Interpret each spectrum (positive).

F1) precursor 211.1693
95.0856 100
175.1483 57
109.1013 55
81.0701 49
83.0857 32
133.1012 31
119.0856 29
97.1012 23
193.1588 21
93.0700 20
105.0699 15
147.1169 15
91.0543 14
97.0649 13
Probably FA 13:1;O, C13H24O3, as [M+H-H2O]+. (p = 0.73). Retention 552 s.
Peak assignments: 81.0701 C6H9+ | 83.0857 C6H11+ | 91.0543 C7H7+ | 93.0700 C7H9+ | 95.0856 C7H11+ | 97.0649 C6H9O+ | 97.1012 C7H13+ | 105.0699 C8H9+ | 109.1013 C8H13+ | 133.1012 C10H13+ (loss of C3H10O2) | 147.1169 C11H15+ (loss of C2H8O2) | 175.1483 C13H19+ (loss of 2 H2O) | 193.1588 C13H21O+ (loss of H2O)

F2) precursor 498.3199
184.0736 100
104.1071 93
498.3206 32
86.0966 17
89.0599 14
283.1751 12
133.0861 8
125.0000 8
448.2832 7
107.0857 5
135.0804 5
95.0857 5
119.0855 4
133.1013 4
A weak lead: LPC 15:0;O, C23H48NO8P, [M+H]+. (p = 0.83). Retention 556 s.
Peak assignments: 86.0966 C5H12N+ | 89.0599 C4H9O2+ | 95.0857 C7H11+ | 104.1071 C5H14NO+ | 107.0857 C8H11+ | 119.0855 C9H11+ | 125.0000 C2H6O4P+ | 133.0861 C6H13O3+ | 133.1013 C10H13+ | 135.0804 C9H11O+ | 184.0736 C5H15NO4P+ | 448.2832 C22H43NO6P+ (loss of CH6O2) | 498.3206 precursor

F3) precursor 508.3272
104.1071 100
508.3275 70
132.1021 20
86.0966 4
[M+H]+ of C28H45NO7; probably CCC=CCC=CCC=CCC=CCC=CCC(=O)OCC(O)COC(OCC[N+](C)(C)C)C(=O)[O-] or a near isomer. (p = 0.71). Retention 555 s.
Peak assignments: 86.0966 C5H12N+ | 104.1071 C5H14NO+ | 132.1021 C6H14NO2+ | 508.3275 precursor
Candidates for C28H45NO7 [M+H]+, with the chance of each: CCC=CCC=CCC=CCC=CCC=CCC(=O)OCC(O)COC(OCC[N+](C)(C)C)C(=O)[O-] (0.71) | other (0.29)

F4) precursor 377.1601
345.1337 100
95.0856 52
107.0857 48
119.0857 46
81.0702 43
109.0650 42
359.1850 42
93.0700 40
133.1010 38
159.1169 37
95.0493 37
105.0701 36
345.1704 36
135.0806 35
Likely formula C20H24O7 ([M+H]+, ion C20H25O7+). (p = 0.81). Retention 557 s.
Peak assignments: 81.0702 C6H9+ | 93.0700 C7H9+ | 95.0493 C6H7O+ | 95.0856 C7H11+ | 105.0701 C8H9+ | 107.0857 C8H11+ | 109.0650 C7H9O+ | 119.0857 C9H11+ | 133.1010 C10H13+ | 135.0806 C9H11O+ | 159.1169 C12H15+ | 345.1337 C19H21O6+ (loss of CH4O)

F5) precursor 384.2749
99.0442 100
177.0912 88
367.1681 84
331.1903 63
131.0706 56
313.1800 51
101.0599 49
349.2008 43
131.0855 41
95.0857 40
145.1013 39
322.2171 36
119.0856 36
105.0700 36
Likely formula C21H34O5 ([M+NH4]+, ion C21H38NO5+). (p = 0.83). Retention 550 s.
Peak assignments: 95.0857 C7H11+ | 99.0442 C5H7O2+ | 101.0599 C5H9O2+ | 105.0700 C8H9+ | 119.0856 C9H11+ | 131.0706 C6H11O3+ | 131.0855 C10H11+ | 145.1013 C11H13+ | 177.0912 C11H13O2+

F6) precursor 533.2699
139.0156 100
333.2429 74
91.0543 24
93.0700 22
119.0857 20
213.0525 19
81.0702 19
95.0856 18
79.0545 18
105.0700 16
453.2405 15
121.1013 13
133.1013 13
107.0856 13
Fragments with one fitting formula: 133.1013 C10H13+, 121.1013 C9H13+, 119.0857 C9H11+, 107.0856 C8H11+, 105.0700 C8H9+, 95.0856 C7H11+, 93.0700 C7H9+, 91.0543 C7H7+, 81.0702 C6H9+, 79.0545 C6H7+. Often a marker: 91.0543 (benzyl or tropylium); isomers are possible. Formula candidates: C26H46O7PS+ (100% of fragment height). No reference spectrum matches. Retention 560 s.

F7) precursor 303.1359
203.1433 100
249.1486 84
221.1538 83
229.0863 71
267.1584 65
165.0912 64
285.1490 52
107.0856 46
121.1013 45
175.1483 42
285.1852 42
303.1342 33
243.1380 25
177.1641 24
Losses from the precursor: HCl to 267.1584. Fragments with one fitting formula: 165.0912 C10H13O2+, 121.1013 C9H13+, 107.0856 C8H11+. Formula: undetermined. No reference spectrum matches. Retention 558 s.

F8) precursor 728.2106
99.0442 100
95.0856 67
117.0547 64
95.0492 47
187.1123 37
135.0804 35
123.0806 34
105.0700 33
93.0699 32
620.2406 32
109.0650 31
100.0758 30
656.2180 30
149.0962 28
Fragments with one fitting formula: 149.0962 C10H13O+, 135.0804 C9H11O+, 123.0806 C8H11O+, 117.0547 C5H9O3+, 109.0650 C7H9O+, 105.0700 C8H9+, 100.0758 C5H10NO+, 99.0442 C5H7O2+, 95.0856 C7H11+, 95.0492 C6H7O+, 93.0699 C7H9+. Formula candidates: C46H34NO6S+ (100% of fragment height). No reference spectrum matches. Retention 557 s.

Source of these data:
Source given for the study: Ocean Environmental Samples
Mass spectrometer: Q Exactive
Study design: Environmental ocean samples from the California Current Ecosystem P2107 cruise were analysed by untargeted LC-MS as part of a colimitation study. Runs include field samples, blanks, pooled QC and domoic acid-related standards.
Method: Q Exactive
Title: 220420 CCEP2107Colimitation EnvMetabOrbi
Keywords: Ocean
Accession: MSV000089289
